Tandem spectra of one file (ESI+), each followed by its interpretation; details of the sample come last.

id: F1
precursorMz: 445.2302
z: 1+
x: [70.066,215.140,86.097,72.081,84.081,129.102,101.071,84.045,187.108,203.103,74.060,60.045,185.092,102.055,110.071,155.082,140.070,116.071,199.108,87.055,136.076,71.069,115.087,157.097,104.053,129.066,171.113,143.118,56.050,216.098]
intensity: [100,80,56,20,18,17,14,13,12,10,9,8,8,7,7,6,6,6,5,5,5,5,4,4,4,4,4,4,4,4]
label: ["C4H8N+","C10H19N2O3+","C5H12N+","C4H10N+","C5H10N+","C6H13N2O+","C4H9N2O+","C4H6NO+","C8H15N2O3+","C8H15N2O4+","C3H8NO+","C2H6NO+","C8H13N2O3+","C4H8NO2+","C5H8N3+","C7H11N2O2+","C7H10NO2+","C5H10NO2+","C9H15N2O3+","C3H7N2O+","C8H10NO+",null,"C5H11N2O+","C7H13N2O2+",null,"C5H9N2O2+","C8H15N2O2+","C7H15N2O+","C3H6N+","C8H14N3O4+"]
Result: C19H33N4O8+; most likely C19H32N4O8 as [M+H]+. No structure assigned. A better scan would help confirm this. Estimated probability 0.79. tR 40 s.
Ranked candidates for C19H32N4O8 [M+H]+: CC(C)C(NC(=O)C1CCCN1C(=O)C(CCC(=O)O)NC(=O)C(N)C(C)O)C(=O)O (in silico), p=12%; none of these, p=88%

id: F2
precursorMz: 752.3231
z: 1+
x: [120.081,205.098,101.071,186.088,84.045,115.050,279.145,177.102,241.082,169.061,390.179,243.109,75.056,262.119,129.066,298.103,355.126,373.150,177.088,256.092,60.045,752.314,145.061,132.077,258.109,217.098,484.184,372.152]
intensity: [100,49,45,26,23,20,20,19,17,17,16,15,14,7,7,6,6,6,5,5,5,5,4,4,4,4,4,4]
label: ["C8H10N+","C11H13N2O2+","C4H9N2O+","C7H12N3O3+","C4H6NO+","C4H7N2O2+",null,"C10H13N2O+","C10H13N2O5+","C7H9N2O3+",null,"C9H15N4O4+","C2H7N2O+","C13H16N3O3+","C5H9N2O2+","C12H16N3O6+",null,null,null,null,"C2H6NO+","precursor","C5H9N2O3+","C4H10N3O2+",null,"C12H13N2O2+",null,null]
Result: Ion formula probably C31H46N9O13+. Estimated probability 0.59. tR 46 s.

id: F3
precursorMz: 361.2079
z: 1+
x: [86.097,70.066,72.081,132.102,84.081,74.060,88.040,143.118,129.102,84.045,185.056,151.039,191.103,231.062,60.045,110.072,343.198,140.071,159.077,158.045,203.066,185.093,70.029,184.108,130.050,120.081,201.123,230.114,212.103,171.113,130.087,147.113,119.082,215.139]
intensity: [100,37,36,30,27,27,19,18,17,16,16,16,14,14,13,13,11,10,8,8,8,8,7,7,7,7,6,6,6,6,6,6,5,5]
label: ["C5H12N+","C4H8N+","C4H10N+","C6H14NO2+","C5H10N+","C3H8NO+","C3H6NO2+","C7H15N2O+","C6H13N2O+","C4H6NO+","C7H9N2O4+ (loss of C8H20N2O2)","C8H7O3+","C7H15N2O4+ (loss of C8H14N2O2)","C8H11N2O6+ (loss of C7H18N2)","C2H6NO+","C5H8N3+","C15H27N4O5+ (loss of H2O)","C7H10NO2+","C6H11N2O3+","C6H8NO4+","C7H11N2O5+ (loss of C8H18N2O)","C8H13N2O3+ (loss of C7H16N2O3)","C3H4NO+","C8H14N3O2+ (loss of C7H15NO4)","C5H8NO3+","C8H10N+","C9H17N2O3+ (loss of C6H12N2O3)","C9H16N3O4+ (loss of C6H13NO2)","C9H14N3O3+ (loss of C6H15NO3)","C8H15N2O2+ (loss of C7H14N2O4)","C6H12NO2+","C6H15N2O2+","C4H11N2O2+","C10H19N2O3+ (loss of C5H10N2O3)"]
Result: [M+H]+ of C15H28N4O6; a weak lead is Gln-Thr-Leu, CC(C)CC(NC(=O)C(NC(=O)C(N)CCC(N)=O)C(C)O)C(=O)O or something close to it. Estimated probability 0.51. tR 48 s.
Ranked candidates for C15H28N4O6 [M+H]+: Gln-Thr-Leu, CC(C)CC(NC(=O)C(NC(=O)C(N)CCC(N)=O)C(C)O)C(=O)O, p=30%; Gln-Thr-Ile, CCC(C)C(NC(=O)C(NC(=O)C(N)CCC(N)=O)C(C)O)C(=O)O, p=11%; none of these, p=59%

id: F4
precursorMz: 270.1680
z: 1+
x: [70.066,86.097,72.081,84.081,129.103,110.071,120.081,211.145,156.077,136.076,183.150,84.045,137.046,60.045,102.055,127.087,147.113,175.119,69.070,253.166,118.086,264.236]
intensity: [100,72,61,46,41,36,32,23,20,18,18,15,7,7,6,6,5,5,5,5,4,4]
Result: Small ions: 137.046 C5H5N4O+, 110.071 C5H8N3+, 102.055 C4H8NO2+, 86.097 C5H12N+, 84.081 C5H10N+, 72.081 C4H10N+, 70.066 C4H8N+, 60.045 C2H6NO+. Commonly read as 110.071 (histidine immonium), 86.097 (leucine or isoleucine immonium), 84.081 (lysine or pipecolate immonium), though other structures fit. Formula: undetermined. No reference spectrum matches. tR 51 s.

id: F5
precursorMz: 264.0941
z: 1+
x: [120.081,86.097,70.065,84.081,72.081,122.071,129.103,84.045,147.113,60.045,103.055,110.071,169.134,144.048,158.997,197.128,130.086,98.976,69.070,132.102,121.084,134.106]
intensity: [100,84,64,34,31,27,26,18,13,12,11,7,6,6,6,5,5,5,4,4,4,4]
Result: Small ions: 129.103 C6H13N2O+, 122.071 C6H8N3+, 110.071 C5H8N3+, 86.097 C5H12N+, 84.081 C5H10N+, 84.045 C4H6NO+, 72.081 C4H10N+, 70.065 C4H8N+, 60.045 C2H6NO+. Commonly read as 86.097 (leucine or isoleucine immonium), 84.081 (lysine or pipecolate immonium), 84.045 (glutamate or glutamine fragment), though other structures fit. Formula: undetermined. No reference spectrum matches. tR 52 s.

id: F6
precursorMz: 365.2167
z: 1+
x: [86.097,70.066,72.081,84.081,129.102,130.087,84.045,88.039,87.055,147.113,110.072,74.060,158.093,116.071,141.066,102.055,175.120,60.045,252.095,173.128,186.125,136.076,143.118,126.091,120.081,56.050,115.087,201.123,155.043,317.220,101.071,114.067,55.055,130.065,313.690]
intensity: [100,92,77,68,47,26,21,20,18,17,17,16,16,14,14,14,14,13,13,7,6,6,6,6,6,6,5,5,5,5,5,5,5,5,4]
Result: Small ions: 147.113 C6H15N2O2+, 141.066 C6H9N2O2+, 136.076 C8H10NO+, 130.087 C6H12NO2+, 129.102 C6H13N2O+, 126.091 C7H12NO+, 120.081 C8H10N+, 116.071 C5H10NO2+, 115.087 C5H11N2O+, 110.072 C5H8N3+, 102.055 C4H8NO2+, 88.039 C3H6NO2+, 87.055 C3H7N2O+, 86.097 C5H12N+, 84.081 C5H10N+, 84.045 C4H6NO+, 74.060 C3H8NO+, 72.081 C4H10N+, 70.066 C4H8N+, 60.045 C2H6NO+, 56.050 C3H6N+. Commonly read as 110.072 (histidine immonium), 86.097 (leucine or isoleucine immonium), 84.081 (lysine or pipecolate immonium), though other structures fit. Formula: undetermined. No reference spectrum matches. tR 52 s.

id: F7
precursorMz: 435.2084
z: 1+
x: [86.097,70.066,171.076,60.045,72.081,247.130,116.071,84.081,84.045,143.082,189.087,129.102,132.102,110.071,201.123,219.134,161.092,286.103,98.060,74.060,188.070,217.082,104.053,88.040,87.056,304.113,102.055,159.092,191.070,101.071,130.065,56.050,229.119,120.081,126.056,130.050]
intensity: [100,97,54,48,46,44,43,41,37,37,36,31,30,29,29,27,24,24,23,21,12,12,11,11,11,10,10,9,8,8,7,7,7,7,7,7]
label: ["C5H12N+","C4H8N+","C7H11N2O3+","C2H6NO+","C4H10N+","C10H19N2O5+ (loss of C7H12N2O4)","C5H10NO2+","C5H10N+","C4H6NO+","C6H11N2O2+","C7H13N2O4+","C6H13N2O+","C6H14NO2+","C5H8N3+","C9H17N2O3+","C9H19N2O4+","C6H13N2O3+","C11H16N3O6+ (loss of C6H15NO3)","C5H8NO+","C3H8NO+","C11H10NO2+","C8H13N2O5+",null,"C3H6NO2+","C3H7N2O+","C11H18N3O7+ (loss of C6H13NO2)","C4H8NO2+","C10H11N2+","C11H11O3+","C4H9N2O+","C9H8N+","C3H6N+","C10H17N2O4+","C8H10N+","C6H8NO2+","C5H8NO3+"]
Result: C17H31N4O9+; most likely C17H30N4O9 as [M+H]+. No structure assigned. Estimated probability 0.87. tR 55 s.

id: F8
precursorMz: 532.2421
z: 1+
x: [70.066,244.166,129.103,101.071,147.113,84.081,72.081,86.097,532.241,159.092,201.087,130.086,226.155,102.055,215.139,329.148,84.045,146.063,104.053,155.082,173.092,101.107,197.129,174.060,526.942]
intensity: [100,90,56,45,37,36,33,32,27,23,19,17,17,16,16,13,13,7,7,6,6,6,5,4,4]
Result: Small ions: 173.092 C7H13N2O3+, 159.092 C10H11N2+, 155.082 C7H11N2O2+, 147.113 C6H15N2O2+, 129.103 C6H13N2O+, 102.055 C4H8NO2+, 101.107 C5H13N2+, 101.071 C4H9N2O+, 86.097 C5H12N+, 84.081 C5H10N+, 84.045 C4H6NO+, 72.081 C4H10N+, 70.066 C4H8N+. Commonly read as 159.092 (tryptophan immonium), 86.097 (leucine or isoleucine immonium), 84.081 (lysine or pipecolate immonium), though other structures fit. Formula: undetermined. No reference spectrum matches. tR 57 s.

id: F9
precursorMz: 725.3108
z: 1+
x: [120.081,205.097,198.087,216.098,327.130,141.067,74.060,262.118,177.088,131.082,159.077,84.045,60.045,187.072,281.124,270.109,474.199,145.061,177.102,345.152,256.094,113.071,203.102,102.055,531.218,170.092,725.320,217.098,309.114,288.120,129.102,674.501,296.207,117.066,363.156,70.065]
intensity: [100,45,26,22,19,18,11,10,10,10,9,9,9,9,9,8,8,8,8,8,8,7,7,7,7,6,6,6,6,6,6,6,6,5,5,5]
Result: Small ions: 170.092 C7H12N3O2+, 159.077 C6H11N2O3+, 145.061 C5H9N2O3+, 131.082 C5H11N2O2+, 129.102 C6H13N2O+, 120.081 C8H10N+, 117.066 C4H9N2O2+, 113.071 C5H9N2O+, 102.055 C4H8NO2+, 84.045 C4H6NO+, 74.060 C3H8NO+, 60.045 C2H6NO+. Commonly read as 120.081 (phenylalanine immonium), though other structures fit. Formula: undetermined. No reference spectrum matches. tR 59 s.

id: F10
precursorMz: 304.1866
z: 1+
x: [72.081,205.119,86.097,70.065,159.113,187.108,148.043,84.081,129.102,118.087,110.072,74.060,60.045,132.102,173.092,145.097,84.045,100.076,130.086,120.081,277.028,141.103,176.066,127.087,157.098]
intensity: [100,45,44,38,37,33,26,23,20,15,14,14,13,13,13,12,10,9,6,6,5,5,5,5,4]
label: ["C4H10N+","C8H17N2O4+ (loss of C5H9NO)","C5H12N+","C4H8N+","C7H15N2O2+ (loss of C6H11NO3)","C8H15N2O3+ (loss of C5H11NO2)",null,"C5H10N+","C6H13N2O+ (loss of C7H13NO4)","C5H12NO2+ (loss of C8H14N2O3)","C5H8N3+ (loss of C8H18O5)","C3H8NO+","C2H6NO+","C6H14NO2+ (loss of C7H12N2O3)","C7H13N2O3+ (loss of C6H13NO2)","C6H13N2O2+ (loss of C7H13NO3)","C4H6NO+","C5H10NO+","C6H12NO2+ (loss of C7H14N2O3)","C8H10N+ (loss of C5H16N2O5)",null,"C7H13N2O+ (loss of C6H13NO4)",null,"C6H11N2O+ (loss of C7H15NO4)","C7H13N2O2+ (loss of C6H13NO3)"]
Result: C13H26N3O5+; most likely C13H25N3O5 as [M+H]+. No structure assigned. A better scan would help confirm this. Estimated probability 0.89. tR 62 s.

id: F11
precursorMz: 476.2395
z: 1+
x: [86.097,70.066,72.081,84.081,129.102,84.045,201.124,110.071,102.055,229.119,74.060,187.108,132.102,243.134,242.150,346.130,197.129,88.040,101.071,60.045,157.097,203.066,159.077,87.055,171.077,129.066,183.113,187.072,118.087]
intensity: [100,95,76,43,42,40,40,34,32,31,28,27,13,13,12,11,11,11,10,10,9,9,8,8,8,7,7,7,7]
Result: Small ions: 171.077 C7H11N2O3+, 159.077 C6H11N2O3+, 157.097 C7H13N2O2+, 132.102 C6H14NO2+, 129.102 C6H13N2O+, 129.066 C5H9N2O2+, 118.087 C5H12NO2+, 110.071 C5H8N3+, 102.055 C4H8NO2+, 101.071 C4H9N2O+, 88.040 C3H6NO2+, 87.055 C3H7N2O+, 86.097 C5H12N+, 84.081 C5H10N+, 84.045 C4H6NO+, 74.060 C3H8NO+, 72.081 C4H10N+, 70.066 C4H8N+, 60.045 C2H6NO+. Commonly read as 110.071 (histidine immonium), 86.097 (leucine or isoleucine immonium), 84.081 (lysine or pipecolate immonium), though other structures fit. Formula candidates: C24H34N3O7+ (score 0.40, explains 100%). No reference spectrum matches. tR 65 s.

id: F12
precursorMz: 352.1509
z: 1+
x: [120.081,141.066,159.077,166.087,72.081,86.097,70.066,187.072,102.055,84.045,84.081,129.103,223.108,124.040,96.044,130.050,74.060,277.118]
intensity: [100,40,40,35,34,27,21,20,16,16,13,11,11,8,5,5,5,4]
label: ["C8H10N+","C6H9N2O2+","C6H11N2O3+ (loss of C10H11NO3)","C9H12NO2+ (loss of C7H10N2O4)","C4H10N+","C5H12N+","C4H8N+","C7H11N2O4+ (loss of C9H11NO2)","C4H8NO2+","C4H6NO+","C5H10N+","C6H13N2O+","C11H15N2O3+ (loss of C5H7NO3)","C6H6NO2+","C5H6NO+","C5H8NO3+","C3H8NO+","C14H17N2O4+ (loss of C2H5NO2)"]
Result: [M+H]+ of C16H21N3O6; a weak lead is Ala-Asp-Phe, CC(N)C(=O)NC(CC(=O)O)C(=O)NC(Cc1ccccc1)C(=O)O or something close to it. Estimated probability 0.64. tR 74 s.
Ranked candidates for C16H21N3O6 [M+H]+: Ala-Asp-Phe, CC(N)C(=O)NC(CC(=O)O)C(=O)NC(Cc1ccccc1)C(=O)O, p=64%; none of these, p=36%

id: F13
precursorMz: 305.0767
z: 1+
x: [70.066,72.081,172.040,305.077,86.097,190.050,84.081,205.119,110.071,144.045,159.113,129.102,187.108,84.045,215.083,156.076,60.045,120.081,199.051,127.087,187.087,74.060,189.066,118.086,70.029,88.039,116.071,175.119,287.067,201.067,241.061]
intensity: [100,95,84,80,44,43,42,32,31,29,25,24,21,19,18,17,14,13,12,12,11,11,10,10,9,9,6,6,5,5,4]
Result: C14H13N2O6+; most likely C14H12N2O6 as [M+H]+. No structure assigned. tR 77 s.

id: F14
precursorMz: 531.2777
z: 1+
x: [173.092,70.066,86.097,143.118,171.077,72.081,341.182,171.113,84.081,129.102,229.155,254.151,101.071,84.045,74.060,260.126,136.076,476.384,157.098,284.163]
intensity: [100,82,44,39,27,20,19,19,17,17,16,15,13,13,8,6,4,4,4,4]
label: ["C7H13N2O3+","C4H8N+","C5H12N+","C7H15N2O+","C7H11N2O3+","C4H10N+",null,"C8H15N2O2+","C5H10N+","C6H13N2O+","C11H21N2O3+",null,"C4H9N2O+","C4H6NO+","C3H8NO+",null,"C8H10NO+",null,"C7H13N2O2+",null]
Result: C22H39N6O9+; most likely C22H38N6O9 as [M+H]+. No structure assigned. A better scan would help confirm this. Estimated probability 0.71. tR 77 s.

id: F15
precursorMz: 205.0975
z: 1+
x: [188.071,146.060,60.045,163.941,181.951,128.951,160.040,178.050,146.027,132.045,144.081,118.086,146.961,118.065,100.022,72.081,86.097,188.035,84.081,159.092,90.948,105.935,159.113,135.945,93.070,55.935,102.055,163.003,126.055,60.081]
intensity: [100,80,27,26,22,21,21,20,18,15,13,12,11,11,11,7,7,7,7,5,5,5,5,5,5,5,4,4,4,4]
label: ["C11H10NO2+ (loss of NH3)","C9H8NO+ (loss of C2H5NO)","C2H6NO+ (loss of C9H7NO)",null,null,null,"C9H6NO2+ (loss of C2H7N)",null,null,"C8H6NO+ (loss of C3H7NO)","C10H10N+ (loss of CH3NO2)",null,null,"C8H8N+ (loss of C3H5NO2)",null,null,null,null,"C5H10N+ (loss of C6H3NO2)","C10H11N2+ (loss of CH2O2)",null,null,null,null,"C7H9+ (loss of C4H4N2O2)",null,"C4H8NO2+ (loss of C7H5N)",null,"C6H8NO2+ (loss of C5H5N)",null]
Result: Ion formula C11H13N2O2+; adduct and structure open. A better scan would help confirm this. Estimated probability 0.97. tR 84 s.

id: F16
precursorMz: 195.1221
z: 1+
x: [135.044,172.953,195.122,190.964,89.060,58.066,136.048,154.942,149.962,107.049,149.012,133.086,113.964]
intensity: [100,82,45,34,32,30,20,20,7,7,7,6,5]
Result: Ion formula probably C8H19O5+. Possibly formed in the source. Much of the strong signal is not assigned to this ion. tR 85 s.
